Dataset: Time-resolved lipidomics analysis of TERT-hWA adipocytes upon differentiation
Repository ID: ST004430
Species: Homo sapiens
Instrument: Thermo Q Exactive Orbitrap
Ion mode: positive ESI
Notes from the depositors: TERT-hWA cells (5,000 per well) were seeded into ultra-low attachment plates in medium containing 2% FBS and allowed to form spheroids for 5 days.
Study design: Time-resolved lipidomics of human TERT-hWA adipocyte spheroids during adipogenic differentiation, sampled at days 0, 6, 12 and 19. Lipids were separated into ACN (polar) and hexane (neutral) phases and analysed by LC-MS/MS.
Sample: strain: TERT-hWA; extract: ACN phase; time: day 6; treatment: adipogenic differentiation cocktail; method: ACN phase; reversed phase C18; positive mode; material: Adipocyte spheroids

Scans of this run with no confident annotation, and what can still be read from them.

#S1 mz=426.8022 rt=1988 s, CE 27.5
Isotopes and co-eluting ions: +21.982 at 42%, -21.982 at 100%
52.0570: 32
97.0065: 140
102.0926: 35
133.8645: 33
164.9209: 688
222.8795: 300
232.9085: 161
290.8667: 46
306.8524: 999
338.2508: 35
Reads as inorganic or metal-containing ion.

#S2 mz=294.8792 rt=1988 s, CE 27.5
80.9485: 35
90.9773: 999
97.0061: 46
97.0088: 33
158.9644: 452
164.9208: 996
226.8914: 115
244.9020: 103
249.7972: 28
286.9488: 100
Reads as inorganic or metal-containing ion. The spectrum may be mixed.

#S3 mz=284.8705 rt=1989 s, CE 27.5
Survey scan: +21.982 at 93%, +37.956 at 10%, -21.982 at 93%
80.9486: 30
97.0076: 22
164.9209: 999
Reads as inorganic or metal-containing ion.

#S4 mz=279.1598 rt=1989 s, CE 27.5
57.0708: 208 (C4H9+)
65.9912: 66
65.9931: 213
80.9486: 160
97.0073: 90
149.0236: 999 (C8H5O3+)
164.9208: 824
180.8944: 58
191.0705: 121 (C11H11O3+)
209.0809: 198 (C11H13O4+)
The ion is C16H23O4+. This scan alone may not settle the call. The spectrum may be mixed.
Possible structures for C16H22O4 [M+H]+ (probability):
- O=C1CCC2(CC1)OOC1(O2)C2CC3CC(C2)CC1C3: 0.10
- not listed: 0.90

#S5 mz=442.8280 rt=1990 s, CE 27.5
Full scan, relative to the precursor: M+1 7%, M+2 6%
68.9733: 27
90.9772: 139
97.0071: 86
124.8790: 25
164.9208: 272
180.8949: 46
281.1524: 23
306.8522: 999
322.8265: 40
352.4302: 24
Reads as inorganic or metal-containing ion.

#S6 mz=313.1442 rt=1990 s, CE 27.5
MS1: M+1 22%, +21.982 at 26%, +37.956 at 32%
59.0500: 46 (C3H7O+)
90.9772: 45
91.0549: 999 (C7H7+)
97.0059: 83
97.0092: 66
149.0236: 317 (C8H5O3+)
164.9209: 346
193.1014: 32
209.0810: 34
298.1473: 33
[M+H]+ of C19H20O4; probably Benzyl butyl phthalate, CCCCOC(=O)c1ccccc1C(=O)OCc1ccccc1 or a near isomer. Class: Benzene and substituted derivatives. This scan alone may not settle the call.
Possible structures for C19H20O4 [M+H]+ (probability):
- Benzyl butyl phthalate, CCCCOC(=O)c1ccccc1C(=O)OCc1ccccc1: 0.77
- not listed: 0.23

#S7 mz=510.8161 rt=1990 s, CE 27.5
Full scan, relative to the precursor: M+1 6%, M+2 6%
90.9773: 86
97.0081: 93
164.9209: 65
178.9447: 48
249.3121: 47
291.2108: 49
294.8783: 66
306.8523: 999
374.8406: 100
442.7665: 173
Reads as inorganic or metal-containing ion.

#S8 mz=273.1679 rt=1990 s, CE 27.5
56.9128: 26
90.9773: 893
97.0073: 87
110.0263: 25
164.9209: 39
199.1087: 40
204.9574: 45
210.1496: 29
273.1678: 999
The ion is C12H26NaO5+. Another ion of the same compound would help confirm this. The spectrum may be mixed.

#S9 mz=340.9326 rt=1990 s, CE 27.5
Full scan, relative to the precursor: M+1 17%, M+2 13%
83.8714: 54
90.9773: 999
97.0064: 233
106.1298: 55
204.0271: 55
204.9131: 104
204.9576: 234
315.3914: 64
Reads as inorganic or metal-containing ion.

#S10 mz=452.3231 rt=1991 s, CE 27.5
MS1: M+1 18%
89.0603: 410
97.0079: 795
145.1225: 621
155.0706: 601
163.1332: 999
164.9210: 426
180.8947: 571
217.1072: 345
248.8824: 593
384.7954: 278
[M+NH4]+ of C22H42O8; best candidate, uncertain: Bis[2-(2-butoxyethoxy)ethyl] hexandioate, CCCCOCCOCCOC(=O)CCCCC(=O)OCCOCCOCCCC.

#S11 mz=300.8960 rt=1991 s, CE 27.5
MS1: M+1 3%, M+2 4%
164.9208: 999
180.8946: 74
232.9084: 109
Reads as inorganic or metal-containing ion.

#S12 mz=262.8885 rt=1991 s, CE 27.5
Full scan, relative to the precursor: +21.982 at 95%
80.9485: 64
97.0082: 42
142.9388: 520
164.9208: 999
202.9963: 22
Reads as inorganic or metal-containing ion.

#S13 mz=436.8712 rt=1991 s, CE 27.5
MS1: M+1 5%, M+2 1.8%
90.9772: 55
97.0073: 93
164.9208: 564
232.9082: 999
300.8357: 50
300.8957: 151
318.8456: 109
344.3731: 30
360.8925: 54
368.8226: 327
Reads as inorganic or metal-containing ion.

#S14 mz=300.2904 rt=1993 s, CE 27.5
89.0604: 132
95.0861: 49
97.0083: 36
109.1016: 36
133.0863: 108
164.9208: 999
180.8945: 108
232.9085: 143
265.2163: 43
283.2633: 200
Tentative composition C18H38NO2+. Some main peaks are unassigned, so the spectrum may be mixed. The spectrum may be mixed.

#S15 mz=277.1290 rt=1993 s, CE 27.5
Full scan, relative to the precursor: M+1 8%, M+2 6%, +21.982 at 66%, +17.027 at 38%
50.9586: 27
97.0066: 95
120.9234: 36
129.0185: 54 (C5H5O4+)
133.0499: 105 (C5H9O4+)
157.0498: 999 (C7H9O4+)
164.9208: 39
178.0883: 33
217.1075: 43 (C10H17O5+)
261.1138: 37
Likely Triethyl citrate, CCOC(=O)CC(O)(CC(=O)OCC)C(=O)OCC (C12H20O7, [M+H]+). Class: Carboxylic acids and derivatives.
Possible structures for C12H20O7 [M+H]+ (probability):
- Triethyl citrate, CCOC(=O)CC(O)(CC(=O)OCC)C(=O)OCC: 0.85
- not listed: 0.15

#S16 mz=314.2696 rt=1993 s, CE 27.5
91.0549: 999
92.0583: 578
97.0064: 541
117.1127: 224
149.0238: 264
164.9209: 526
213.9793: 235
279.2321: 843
A weak lead: FA 18:2;O, C18H32O3, [M+NH4]+. The spectrum may be mixed.

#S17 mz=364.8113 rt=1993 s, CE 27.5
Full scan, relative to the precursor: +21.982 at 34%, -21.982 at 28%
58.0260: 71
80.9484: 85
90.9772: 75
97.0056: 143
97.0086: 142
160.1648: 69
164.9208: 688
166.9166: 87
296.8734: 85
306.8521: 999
Reads as inorganic or metal-containing ion.

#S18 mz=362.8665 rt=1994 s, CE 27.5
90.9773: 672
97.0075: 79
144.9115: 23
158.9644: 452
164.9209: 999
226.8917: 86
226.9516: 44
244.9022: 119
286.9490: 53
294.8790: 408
Reads as inorganic or metal-containing ion. The spectrum may be mixed.

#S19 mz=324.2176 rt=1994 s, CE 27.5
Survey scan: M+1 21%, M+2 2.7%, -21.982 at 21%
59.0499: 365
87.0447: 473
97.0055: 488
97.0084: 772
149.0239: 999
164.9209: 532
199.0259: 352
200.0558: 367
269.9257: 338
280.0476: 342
The ion is C18H30NO4+. This scan alone may not settle the call. Some main peaks are unassigned, so the spectrum may be mixed.

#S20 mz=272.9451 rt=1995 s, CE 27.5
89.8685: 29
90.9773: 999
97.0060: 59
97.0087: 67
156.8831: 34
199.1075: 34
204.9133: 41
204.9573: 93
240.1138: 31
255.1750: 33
Reads as inorganic or metal-containing ion. This scan alone may not settle the call. The spectrum may be mixed.

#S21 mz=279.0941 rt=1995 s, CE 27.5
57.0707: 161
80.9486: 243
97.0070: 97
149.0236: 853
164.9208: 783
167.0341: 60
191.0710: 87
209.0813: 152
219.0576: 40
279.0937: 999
Tentative composition C18H16OP+. Some main peaks are unassigned, so the spectrum may be mixed. The spectrum may be mixed.

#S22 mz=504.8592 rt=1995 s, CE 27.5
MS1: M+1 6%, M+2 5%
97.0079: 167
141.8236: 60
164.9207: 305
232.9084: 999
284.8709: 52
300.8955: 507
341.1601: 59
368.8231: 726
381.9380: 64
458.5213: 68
Reads as inorganic or metal-containing ion.

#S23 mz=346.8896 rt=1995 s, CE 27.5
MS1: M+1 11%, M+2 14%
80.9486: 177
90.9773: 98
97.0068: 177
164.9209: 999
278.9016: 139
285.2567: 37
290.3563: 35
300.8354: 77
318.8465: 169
Reads as inorganic or metal-containing ion.

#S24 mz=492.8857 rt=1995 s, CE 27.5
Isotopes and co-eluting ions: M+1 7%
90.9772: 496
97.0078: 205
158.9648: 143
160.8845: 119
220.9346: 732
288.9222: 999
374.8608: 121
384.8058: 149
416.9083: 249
Reads as inorganic or metal-containing ion.

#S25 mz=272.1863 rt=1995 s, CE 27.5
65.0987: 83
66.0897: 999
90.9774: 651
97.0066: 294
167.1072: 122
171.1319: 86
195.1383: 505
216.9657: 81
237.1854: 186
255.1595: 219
Tentative composition C14H26NO4+. This spectrum alone may not be enough to confirm it. Some main peaks are unassigned, so the spectrum may be mixed. The spectrum may be mixed.

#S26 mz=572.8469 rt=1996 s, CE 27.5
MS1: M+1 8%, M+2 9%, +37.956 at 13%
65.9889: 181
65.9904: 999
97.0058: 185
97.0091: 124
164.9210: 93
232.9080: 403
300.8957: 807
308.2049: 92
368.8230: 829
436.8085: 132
Reads as inorganic or metal-containing ion.

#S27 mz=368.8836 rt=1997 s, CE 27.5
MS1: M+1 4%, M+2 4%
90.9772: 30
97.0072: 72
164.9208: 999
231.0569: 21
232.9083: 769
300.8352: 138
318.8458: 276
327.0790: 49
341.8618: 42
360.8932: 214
Reads as inorganic or metal-containing ion.

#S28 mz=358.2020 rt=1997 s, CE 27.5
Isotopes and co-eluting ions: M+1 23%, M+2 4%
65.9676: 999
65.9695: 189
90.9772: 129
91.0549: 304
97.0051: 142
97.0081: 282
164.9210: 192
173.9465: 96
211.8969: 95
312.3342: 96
Tentative composition C21H28NO4+. This scan alone may not settle the call. Some main peaks are unassigned, so the spectrum may be mixed.

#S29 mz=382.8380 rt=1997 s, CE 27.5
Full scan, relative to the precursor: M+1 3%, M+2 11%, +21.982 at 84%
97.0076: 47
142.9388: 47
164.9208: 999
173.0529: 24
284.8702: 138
Reads as inorganic or metal-containing ion.

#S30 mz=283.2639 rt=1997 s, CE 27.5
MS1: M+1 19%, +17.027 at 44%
66.0026: 928
69.0706: 270 (C5H9+)
81.0705: 286 (C6H9+)
83.0862: 395 (C6H11+)
89.0604: 272
95.0861: 590 (C7H11+)
97.0081: 274
109.1016: 375 (C8H13+)
123.1172: 228 (C9H15+)
283.2635: 999 (precursor)
Ion C18H35O2+, likely [M+H]+ of C18H34O2; structure open.

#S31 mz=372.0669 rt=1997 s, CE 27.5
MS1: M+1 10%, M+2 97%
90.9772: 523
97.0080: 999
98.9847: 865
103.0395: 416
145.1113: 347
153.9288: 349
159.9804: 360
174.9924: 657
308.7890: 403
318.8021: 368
Reads as inorganic or metal-containing ion.

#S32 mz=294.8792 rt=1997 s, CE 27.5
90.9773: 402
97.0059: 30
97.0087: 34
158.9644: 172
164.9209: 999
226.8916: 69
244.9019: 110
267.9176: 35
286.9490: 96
Reads as inorganic or metal-containing ion. The spectrum may be mixed.

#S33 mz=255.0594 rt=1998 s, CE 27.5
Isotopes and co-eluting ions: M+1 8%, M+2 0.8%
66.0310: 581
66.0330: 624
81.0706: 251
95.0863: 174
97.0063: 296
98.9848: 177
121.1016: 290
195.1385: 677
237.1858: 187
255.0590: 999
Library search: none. No confident formula.

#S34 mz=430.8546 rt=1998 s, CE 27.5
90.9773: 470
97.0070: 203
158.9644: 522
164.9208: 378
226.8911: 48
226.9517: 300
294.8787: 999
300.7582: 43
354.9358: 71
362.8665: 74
Reads as inorganic or metal-containing ion. The spectrum may be mixed.
